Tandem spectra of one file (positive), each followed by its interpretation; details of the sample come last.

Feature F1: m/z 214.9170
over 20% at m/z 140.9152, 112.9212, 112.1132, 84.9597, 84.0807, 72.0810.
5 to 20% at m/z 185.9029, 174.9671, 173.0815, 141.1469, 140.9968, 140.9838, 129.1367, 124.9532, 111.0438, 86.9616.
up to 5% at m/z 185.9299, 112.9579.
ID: Unknown. Observed at 0.9 min.

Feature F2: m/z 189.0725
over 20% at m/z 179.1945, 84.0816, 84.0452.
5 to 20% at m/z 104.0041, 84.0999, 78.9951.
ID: Unassigned. Observed at 1.3 min.

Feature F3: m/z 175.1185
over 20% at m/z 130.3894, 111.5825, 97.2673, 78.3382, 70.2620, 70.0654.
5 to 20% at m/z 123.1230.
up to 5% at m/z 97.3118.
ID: Composition C6H15N4O2+; not identified further. A better scan would help confirm this. Some main peaks are unassigned, so the spectrum may be mixed. Observed at 1.1 min.

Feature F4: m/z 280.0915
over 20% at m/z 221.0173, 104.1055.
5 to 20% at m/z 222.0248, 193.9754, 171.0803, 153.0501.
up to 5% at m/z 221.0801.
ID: Tentatively Glycero-3-phosphocholine, C[N+](C)(C)CCOP(=O)([O-])OCC(O)CO (C8H20NO6P, [M+Na]+). A better scan would help confirm this. Observed at 1.0 min.
Candidates for C8H20NO6P [M+Na]+, with the chance of each: Glycero-3-phosphocholine, C[N+](C)(C)CCOP(=O)([O-])OCC(O)CO (0.62) | beta-glycerylphosphocholine, C[N+](C)(C)CCOP(=O)([O-])OC(CO)CO (0.08) | other (0.30)
Peaks: m/z 221.0173 C5H11NaO6P+ (C3H9N lost)

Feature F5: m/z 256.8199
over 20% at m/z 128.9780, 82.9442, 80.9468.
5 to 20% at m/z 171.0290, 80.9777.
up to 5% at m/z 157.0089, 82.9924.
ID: Likely inorganic or metal-containing ion. Observed at 1.1 min.

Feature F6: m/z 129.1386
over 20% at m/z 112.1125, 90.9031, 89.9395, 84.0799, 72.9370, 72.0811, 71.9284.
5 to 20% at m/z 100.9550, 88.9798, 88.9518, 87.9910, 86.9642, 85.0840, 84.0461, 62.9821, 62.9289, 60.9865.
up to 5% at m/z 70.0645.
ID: Composition C7H17N2+; not identified further. Possibly formed in the source. Some main peaks are unassigned, so the spectrum may be mixed. Observed at 0.8 min.

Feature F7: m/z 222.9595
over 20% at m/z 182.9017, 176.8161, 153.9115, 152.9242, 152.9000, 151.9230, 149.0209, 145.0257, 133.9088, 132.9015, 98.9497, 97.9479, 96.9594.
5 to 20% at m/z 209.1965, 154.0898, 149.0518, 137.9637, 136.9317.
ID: Likely inorganic or metal-containing ion. Observed at 0.7 min.

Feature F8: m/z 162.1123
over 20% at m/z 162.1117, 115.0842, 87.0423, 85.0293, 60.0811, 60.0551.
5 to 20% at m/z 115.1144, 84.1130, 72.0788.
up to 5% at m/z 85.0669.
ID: Composition C7H16NO3+; not identified further. Observed at 1.2 min.

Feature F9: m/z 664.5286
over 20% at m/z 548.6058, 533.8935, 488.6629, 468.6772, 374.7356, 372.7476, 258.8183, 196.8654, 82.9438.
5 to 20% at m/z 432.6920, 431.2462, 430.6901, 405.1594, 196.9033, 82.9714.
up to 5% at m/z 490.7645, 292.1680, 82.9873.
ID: Likely inorganic or metal-containing ion. Observed at 1.2 min.

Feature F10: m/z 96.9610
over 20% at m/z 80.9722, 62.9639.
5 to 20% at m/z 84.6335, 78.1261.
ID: Likely inorganic or metal-containing ion. Observed at 0.7 min.

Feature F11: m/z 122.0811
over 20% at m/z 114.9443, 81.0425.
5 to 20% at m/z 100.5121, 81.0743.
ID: Composition C4H12NO3+; not identified further. Observed at 1.2 min.

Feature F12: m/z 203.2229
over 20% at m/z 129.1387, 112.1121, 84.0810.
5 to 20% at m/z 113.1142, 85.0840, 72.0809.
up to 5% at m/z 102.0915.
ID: Likely Spermine, NCCCNCCCCNCCCN (C10H26N4, [M+H]+). Some main peaks are unassigned, so the spectrum may be mixed. Observed at 0.8 min.

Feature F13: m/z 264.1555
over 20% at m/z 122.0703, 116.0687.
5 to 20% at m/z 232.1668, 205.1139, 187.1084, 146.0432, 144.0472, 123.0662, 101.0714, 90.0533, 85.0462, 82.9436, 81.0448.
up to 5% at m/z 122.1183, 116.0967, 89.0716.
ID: Unknown. Observed at 1.3 min.

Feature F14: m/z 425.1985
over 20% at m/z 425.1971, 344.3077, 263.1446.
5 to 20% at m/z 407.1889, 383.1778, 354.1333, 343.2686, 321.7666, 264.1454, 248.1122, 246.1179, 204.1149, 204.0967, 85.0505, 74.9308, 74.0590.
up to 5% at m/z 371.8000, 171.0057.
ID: Mass differences fit H2O to 407.1889, C6H10O5 to 263.1446. Observed at 0.9 min.

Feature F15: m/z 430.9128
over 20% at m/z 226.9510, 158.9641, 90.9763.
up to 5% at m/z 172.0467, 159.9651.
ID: Likely inorganic or metal-containing ion. Observed at 1.0 min.

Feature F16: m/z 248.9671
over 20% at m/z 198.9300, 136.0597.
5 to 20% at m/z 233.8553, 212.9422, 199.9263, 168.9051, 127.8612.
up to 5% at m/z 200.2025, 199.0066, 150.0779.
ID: Likely inorganic or metal-containing ion. Observed at 0.8 min.

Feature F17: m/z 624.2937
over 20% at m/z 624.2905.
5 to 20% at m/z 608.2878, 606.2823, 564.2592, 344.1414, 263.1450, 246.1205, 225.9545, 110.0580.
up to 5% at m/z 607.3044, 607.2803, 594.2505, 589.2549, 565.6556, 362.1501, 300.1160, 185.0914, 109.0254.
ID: Mass differences fit H2O to 606.2823, H2O + NH3 to 589.2549. Observed at 0.8 min.

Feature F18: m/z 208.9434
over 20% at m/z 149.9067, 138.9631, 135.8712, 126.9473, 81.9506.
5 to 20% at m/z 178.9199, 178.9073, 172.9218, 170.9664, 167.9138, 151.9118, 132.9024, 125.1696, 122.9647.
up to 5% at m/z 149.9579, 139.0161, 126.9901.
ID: Likely inorganic or metal-containing ion. Observed at 0.7 min.

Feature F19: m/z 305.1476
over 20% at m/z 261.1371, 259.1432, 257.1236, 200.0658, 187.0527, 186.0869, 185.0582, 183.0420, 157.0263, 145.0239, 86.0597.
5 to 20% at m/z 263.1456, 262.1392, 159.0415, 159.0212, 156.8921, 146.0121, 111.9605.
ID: Mass differences fit CH2O2 to 259.1432. Observed at 0.9 min.

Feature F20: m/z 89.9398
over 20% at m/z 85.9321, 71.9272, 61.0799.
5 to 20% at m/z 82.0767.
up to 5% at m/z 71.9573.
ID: Likely inorganic or metal-containing ion. Observed at 0.8 min.

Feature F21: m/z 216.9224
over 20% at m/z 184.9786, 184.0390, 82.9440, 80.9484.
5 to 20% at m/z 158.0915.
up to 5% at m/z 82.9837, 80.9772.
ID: Likely inorganic or metal-containing ion. Observed at 1.0 min.

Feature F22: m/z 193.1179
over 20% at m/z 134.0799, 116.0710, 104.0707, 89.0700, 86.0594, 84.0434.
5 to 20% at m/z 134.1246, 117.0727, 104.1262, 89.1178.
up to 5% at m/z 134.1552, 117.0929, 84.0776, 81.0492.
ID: Ion C7H17N2O4+, likely [M+H]+ of C7H16N2O4; structure open. Class: Carboxylic acids and derivatives. Observed at 1.2 min.
Candidates for C7H16N2O4 [M+H]+, with the chance of each: NC(=O)CCNC(CO)(CO)CO (0.29) | other (0.71)
Peaks: m/z 116.0710 C5H10NO2+ (C2H7NO2 lost) | m/z 104.0707 C4H10NO2+ (C3H7NO2 lost) | m/z 89.0700 C3H9N2O+ (C4H8O3 lost) | m/z 86.0594 C4H8NO+ (C3H9NO3 lost) | m/z 84.0434 C4H6NO+ (C3H11NO3 lost)

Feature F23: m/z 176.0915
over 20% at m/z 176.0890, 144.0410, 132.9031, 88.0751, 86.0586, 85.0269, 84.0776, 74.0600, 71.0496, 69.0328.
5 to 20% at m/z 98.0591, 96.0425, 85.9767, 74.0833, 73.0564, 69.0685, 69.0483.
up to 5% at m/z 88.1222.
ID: Ion C7H14NO4+, likely [M+H]+ of C7H13NO4; structure open. Observed at 0.8 min.
Peaks: m/z 98.0591 C5H8NO+ (C2H6O3 lost) | m/z 88.0751 C4H10NO+ (C3H4O3 lost) | m/z 74.0600 C3H8NO+ (C4H6O3 lost) | m/z 71.0496 C4H7O+ (C3H7NO3 lost) | m/z 69.0328 C4H5O+ (C3H9NO3 lost)

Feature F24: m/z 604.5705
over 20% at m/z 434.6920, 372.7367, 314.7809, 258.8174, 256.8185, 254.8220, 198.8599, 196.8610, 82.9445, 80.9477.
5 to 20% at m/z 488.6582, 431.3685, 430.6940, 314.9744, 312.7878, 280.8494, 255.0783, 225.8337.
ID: Likely inorganic or metal-containing ion. Observed at 1.2 min.

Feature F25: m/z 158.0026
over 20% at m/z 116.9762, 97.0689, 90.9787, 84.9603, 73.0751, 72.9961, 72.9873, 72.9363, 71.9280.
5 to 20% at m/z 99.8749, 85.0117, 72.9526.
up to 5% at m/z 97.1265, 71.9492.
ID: Likely inorganic or metal-containing ion. Observed at 0.9 min.

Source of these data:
Source: Homo sapiens
Mass spectrometer: 6540 Q-TOF LC/MS
Treatment: IL-12/IL-18 cytokines
Material: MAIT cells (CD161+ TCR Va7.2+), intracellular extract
Time: 16 h
Study: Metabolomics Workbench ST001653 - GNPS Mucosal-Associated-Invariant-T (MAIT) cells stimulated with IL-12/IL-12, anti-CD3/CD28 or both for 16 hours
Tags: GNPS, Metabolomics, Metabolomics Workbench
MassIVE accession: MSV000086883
